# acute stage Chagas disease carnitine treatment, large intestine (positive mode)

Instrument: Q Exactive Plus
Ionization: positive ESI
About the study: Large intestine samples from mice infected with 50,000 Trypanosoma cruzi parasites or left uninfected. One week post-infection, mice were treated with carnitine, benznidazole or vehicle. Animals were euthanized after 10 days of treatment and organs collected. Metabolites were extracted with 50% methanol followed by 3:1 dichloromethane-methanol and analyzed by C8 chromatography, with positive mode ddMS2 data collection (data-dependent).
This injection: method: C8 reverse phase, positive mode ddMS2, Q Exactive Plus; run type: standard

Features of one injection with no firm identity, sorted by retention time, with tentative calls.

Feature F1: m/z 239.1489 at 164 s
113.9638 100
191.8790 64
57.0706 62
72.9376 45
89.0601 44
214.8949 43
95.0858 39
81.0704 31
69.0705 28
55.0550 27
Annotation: Best ion formula, uncertain: C10H23O6+. This spectrum alone may not be enough to confirm it. Much of the strong signal is not assigned to this ion.

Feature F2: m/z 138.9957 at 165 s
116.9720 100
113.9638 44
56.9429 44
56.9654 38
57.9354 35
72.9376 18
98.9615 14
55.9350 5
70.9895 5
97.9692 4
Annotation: Likely inorganic or metal-containing ion.

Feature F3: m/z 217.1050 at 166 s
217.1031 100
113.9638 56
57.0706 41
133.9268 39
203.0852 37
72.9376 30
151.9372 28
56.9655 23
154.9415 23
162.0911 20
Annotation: By mass alone: 57.0706 C4H9+.

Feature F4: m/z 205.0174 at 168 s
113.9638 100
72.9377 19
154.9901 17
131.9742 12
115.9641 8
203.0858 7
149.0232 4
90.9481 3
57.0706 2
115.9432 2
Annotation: Likely inorganic or metal-containing ion.

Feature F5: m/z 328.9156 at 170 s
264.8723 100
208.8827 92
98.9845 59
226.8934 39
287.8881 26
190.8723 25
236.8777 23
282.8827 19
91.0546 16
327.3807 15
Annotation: Likely inorganic or metal-containing ion.

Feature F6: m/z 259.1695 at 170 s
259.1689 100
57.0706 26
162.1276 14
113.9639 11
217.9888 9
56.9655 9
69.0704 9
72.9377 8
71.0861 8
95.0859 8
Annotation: Best ion formula, uncertain: C17H23O2+.
Peaks:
- 57.0706 C4H9+
- 69.0704 C5H9+
- 71.0861 C5H11+
- 95.0859 C7H11+
- 259.1689 C17H23O2+ (precursor)

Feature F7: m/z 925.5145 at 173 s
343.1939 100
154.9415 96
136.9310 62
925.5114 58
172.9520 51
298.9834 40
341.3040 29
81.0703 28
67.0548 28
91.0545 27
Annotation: By mass alone: 91.0545 C7H7+, 81.0703 C6H9+, 67.0548 C5H7+. Often a marker: 91.0545 (benzyl or tropylium); isomers are possible.

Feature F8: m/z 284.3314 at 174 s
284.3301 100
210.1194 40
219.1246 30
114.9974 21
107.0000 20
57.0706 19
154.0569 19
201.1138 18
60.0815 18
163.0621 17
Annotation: By mass alone: 60.0815 C3H10N+, 57.0706 C4H9+.
